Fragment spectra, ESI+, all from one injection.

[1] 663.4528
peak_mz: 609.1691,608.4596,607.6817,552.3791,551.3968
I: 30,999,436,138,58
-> The ion is C42H64O4P+. This scan alone may not settle the call. Much of the strong signal is not assigned to this ion. RT = 21.2 min

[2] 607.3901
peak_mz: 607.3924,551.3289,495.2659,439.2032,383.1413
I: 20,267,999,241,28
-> C38H56O4P+; most likely C38H55O4P as [M+H]+. No structure assigned. Likely class: Organic phosphoric acids and derivatives. Confidence 0.88. RT = 21.2 min.
Annotated peaks: m/z 439.2032 C26H32O4P+ loss of C12H24; m/z 495.2659 C30H40O4P+ loss of C8H16; m/z 551.3289 C34H48O4P+ loss of C4H8; m/z 607.3924 precursor
Candidates for C38H55O4P [M+H]+, with the chance of each: 16% CC(C)(C)c1ccc(OP(=O)(Oc2ccc(C(C)(C)C)cc2C(C)(C)C)Oc2ccc(C(C)(C)C)cc2C(C)(C)C)cc1 (in silico); 4% (2-tert-butylphenyl) bis(2,4-ditert-butylphenyl) phosphate, CC(C)(C)c1ccc(OP(=O)(Oc2ccccc2C(C)(C)C)Oc2ccc(C(C)(C)C)cc2C(C)(C)C)c(C(C)(C)C)c1; 80% not listed

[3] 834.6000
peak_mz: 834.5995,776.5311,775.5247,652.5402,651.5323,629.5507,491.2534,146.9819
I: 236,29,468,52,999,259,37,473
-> Ion formula probably C46H86NNaO8P+. Likely class: Glycerophospholipids. Confidence 0.59. RT = 21.4 min.
Annotated peaks: m/z 146.9819 C2H5NaO4P+; m/z 629.5507 C41H73O4+; m/z 775.5247 C43H77NaO8P+ loss of C3H9N; m/z 834.5995 precursor

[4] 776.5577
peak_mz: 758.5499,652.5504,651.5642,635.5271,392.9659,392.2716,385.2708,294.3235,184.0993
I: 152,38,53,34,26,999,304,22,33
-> C45H79NO7P+; most likely C45H78NO7P as [M+H]+. No structure assigned. Likely class: Glycerophospholipids. Confidence 0.78. RT = 21.5 min.
Annotated peaks: m/z 385.2708 C18H42O6P+; m/z 758.5499 C45H77NO6P+ loss of H2O

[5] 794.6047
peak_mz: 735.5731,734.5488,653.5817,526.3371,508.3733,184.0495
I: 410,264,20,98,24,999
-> C46H85NO7P+; most likely C46H84NO7P as [M+H]+. No structure assigned. Likely class: Glycerophospholipids. This scan alone may not settle the call. Confidence 0.77. RT = 21.6 min.
Annotated peaks: m/z 734.5488 C43H77NO6P+ loss of C3H8O

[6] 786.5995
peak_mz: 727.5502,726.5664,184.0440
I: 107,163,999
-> Ion formula probably C44H85NO8P+. Confidence 0.79. RT = 21.6 min.
Annotated peaks: m/z 727.5502 C41H78NO7P+•

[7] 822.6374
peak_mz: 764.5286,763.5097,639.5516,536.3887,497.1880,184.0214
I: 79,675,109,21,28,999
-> Ion formula probably C48H89NO7P+. This scan alone may not settle the call. Much of the strong signal is not assigned to this ion. RT = 21.7 min

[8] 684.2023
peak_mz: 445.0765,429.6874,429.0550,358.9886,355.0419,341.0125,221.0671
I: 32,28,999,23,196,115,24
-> Likely siloxane background ion. This scan alone may not settle the call. Confidence 0.93. RT = 21.8 min

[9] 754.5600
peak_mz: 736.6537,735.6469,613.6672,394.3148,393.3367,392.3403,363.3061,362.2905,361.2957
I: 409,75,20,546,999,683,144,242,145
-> Candidate ion formulas, none certain: C39H81NO10P+ (score 0.17, explains 75%). RT = 21.9 min

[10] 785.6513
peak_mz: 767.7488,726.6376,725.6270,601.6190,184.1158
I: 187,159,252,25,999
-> Ion formula probably C45H90N2O6P+. Much of the strong signal is not assigned to this ion. RT = 22.0 min

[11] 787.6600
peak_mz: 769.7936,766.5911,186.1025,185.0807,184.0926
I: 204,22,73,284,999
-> Ion formula probably C45H90N2O6P+. What was isolated is the M+2 isotope of that ion. RT = 22.0 min

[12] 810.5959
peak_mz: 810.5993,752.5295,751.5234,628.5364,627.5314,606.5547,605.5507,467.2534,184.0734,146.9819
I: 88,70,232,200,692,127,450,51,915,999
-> The ion is C44H86NNaO8P+. This scan alone may not settle the call. Confidence 0.92. RT = 22.0 min.
Annotated peaks: m/z 146.9819 C2H5NaO4P+; m/z 467.2534 C23H41NaO6P+; m/z 605.5507 C39H73O4+; m/z 627.5314 C39H72NaO4+ loss of C5H14NO4P; m/z 751.5234 C41H77NaO8P+ loss of C3H9N; m/z 810.5993 precursor

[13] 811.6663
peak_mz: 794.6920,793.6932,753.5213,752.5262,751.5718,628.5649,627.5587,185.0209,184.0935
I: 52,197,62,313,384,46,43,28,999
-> The ion is C47H92N2O6P+. This scan alone may not settle the call. RT = 22.2 min

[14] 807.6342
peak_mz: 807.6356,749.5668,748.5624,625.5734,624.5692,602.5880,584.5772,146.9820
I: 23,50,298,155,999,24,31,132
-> A weak lead: SM 40:2;O2, C45H89N2O6P, [M+Na]+. Confidence 0.50. RT = 22.3 min.
Annotated peaks: m/z 146.9820 C2H5NaO4P+; m/z 748.5624 C42H80NNaO6P+ loss of C3H9N; m/z 807.6356 precursor

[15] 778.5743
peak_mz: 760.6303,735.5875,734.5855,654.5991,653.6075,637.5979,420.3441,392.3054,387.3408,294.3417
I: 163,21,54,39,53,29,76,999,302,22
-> The ion is C45H81NO7P+. Likely class: Glycerophospholipids. This scan alone may not settle the call. Confidence 0.98. RT = 22.4 min.
Annotated peaks: m/z 734.5855 C44H81NO5P+ loss of CO2

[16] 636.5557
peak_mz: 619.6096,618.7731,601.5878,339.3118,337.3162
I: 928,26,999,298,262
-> Likely inorganic or metal-containing ion. Confidence 0.80. RT = 22.5 min

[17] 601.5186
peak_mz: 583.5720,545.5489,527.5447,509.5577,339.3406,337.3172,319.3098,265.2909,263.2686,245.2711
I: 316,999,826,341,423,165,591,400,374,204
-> Ion formula probably C39H69O4+. RT = 22.5 min

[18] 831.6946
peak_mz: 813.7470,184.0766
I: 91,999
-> Likely the lipid SM 42:1;O3 (C47H95N2O7P, [M+H]+). This scan alone may not settle the call. Confidence 0.73. RT = 22.6 min

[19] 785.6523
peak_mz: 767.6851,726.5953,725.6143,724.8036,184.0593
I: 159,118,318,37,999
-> Ion formula probably C45H90N2O6P+. This scan alone may not settle the call. RT = 22.6 min

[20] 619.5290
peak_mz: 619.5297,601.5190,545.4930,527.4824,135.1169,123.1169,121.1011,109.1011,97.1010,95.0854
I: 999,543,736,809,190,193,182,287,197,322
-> C39H71O5+; most likely C39H70O5 as [M+H]+. No structure assigned. Confidence 0.85. RT = 22.6 min.
Annotated peaks: m/z 95.0854 C7H11+; m/z 97.1010 C7H13+; m/z 109.1011 C8H13+; m/z 121.1011 C9H13+; m/z 123.1169 C9H15+; m/z 135.1169 C10H15+; m/z 527.4824 C36H63O2+ loss of C3H8O3; m/z 545.4930 C36H65O3+ loss of C3H6O2; m/z 601.5190 C39H69O4+ loss of H2O; m/z 619.5297 precursor

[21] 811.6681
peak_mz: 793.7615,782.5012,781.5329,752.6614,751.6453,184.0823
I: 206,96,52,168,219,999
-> Ion formula probably C47H92N2O6P+. This scan alone may not settle the call. RT = 22.6 min

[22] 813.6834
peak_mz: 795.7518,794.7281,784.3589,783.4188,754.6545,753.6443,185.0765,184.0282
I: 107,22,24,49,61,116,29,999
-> C47H94N2O6P+; most likely C47H93N2O6P as [M+H]+. No structure assigned. Confidence 0.70. RT = 22.7 min.
Annotated peaks: m/z 184.0282 C8H9O3P+•

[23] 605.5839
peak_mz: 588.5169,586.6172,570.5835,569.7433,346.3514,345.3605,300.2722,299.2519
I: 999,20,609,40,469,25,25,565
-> Likely inorganic or metal-containing ion. This scan alone may not settle the call. Confidence 0.78. RT = 22.7 min

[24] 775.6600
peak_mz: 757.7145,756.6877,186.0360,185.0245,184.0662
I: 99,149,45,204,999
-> Ion formula probably C44H90N2O6P+. What was isolated is the M+2 isotope of that ion. RT = 22.7 min

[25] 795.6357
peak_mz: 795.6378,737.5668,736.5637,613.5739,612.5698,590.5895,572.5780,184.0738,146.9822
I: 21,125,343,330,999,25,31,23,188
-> C44H89N2NaO6P+; most likely C44H89N2O6P as [M+Na]+. No structure assigned. Likely class: Sphingolipids. Confidence 0.78. RT = 22.7 min.
Annotated peaks: m/z 146.9822 C2H5NaO4P+; m/z 736.5637 C41H80NNaO6P+ loss of C3H9N; m/z 795.6378 precursor

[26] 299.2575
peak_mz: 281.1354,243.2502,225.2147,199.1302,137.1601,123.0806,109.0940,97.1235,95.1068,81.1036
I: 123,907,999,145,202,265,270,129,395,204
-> C18H35O3+; most likely C18H34O3 as [M+H]+. No structure assigned. RT = 22.8 min

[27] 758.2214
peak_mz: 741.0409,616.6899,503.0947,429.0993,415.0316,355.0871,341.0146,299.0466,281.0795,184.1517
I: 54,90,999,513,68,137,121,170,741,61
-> Likely siloxane background ion. This scan alone may not settle the call. Confidence 0.93. RT = 22.8 min

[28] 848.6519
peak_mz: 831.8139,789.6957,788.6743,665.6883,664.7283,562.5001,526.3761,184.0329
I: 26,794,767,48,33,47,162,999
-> Ion formula probably C50H91NO7P+. This scan alone may not settle the call. RT = 22.8 min

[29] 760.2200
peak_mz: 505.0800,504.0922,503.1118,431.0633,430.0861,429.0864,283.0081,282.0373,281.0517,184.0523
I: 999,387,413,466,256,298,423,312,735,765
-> Likely siloxane background ion. This scan alone may not settle the call. Confidence 0.93. RT = 22.8 min

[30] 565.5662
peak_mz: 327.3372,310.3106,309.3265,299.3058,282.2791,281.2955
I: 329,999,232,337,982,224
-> [M+H]+ of C36H72N2O2; probably N-[2-(hexadecanoylamino)ethyl]octadecanamide, CCCCCCCCCCCCCCCCCC(=O)NCCNC(=O)CCCCCCCCCCCCCCC or a near isomer. Likely class: Fatty Acyls. Confidence 0.73. RT = 22.9 min.
Annotated peaks: m/z 281.2955 C18H37N2+; m/z 282.2791 C18H36NO+; m/z 299.3058 C18H39N2O+; m/z 309.3265 C20H41N2+; m/z 310.3106 C20H40NO+; m/z 327.3372 C20H43N2O+
Candidates for C36H72N2O2 [M+H]+, with the chance of each: 73% N-[2-(hexadecanoylamino)ethyl]octadecanamide, CCCCCCCCCCCCCCCCCC(=O)NCCNC(=O)CCCCCCCCCCCCCCC; 27% not listed

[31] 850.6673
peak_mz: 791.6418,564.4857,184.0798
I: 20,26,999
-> Ion formula probably C50H93NO7P+. This scan alone may not settle the call. RT = 22.9 min

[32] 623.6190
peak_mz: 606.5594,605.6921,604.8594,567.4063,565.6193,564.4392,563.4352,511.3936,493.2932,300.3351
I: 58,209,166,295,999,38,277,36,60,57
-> Likely inorganic or metal-containing ion. This scan alone may not settle the call. Confidence 0.78. RT = 22.9 min

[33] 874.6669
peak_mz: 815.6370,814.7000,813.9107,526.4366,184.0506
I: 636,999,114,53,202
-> Ion formula probably C52H93NO7P+. This scan alone may not settle the call. RT = 23.0 min

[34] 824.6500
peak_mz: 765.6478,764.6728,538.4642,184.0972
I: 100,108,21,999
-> Likely the lipid PC O-40:4 (C48H90NO7P, [M+H]+). This scan alone may not settle the call. Confidence 0.75. RT = 23.0 min.
Annotated peaks: m/z 184.0972 C9H14NO3+

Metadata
Organism: Homo sapiens
Mass spectrometer: LTQ Velos ETD
This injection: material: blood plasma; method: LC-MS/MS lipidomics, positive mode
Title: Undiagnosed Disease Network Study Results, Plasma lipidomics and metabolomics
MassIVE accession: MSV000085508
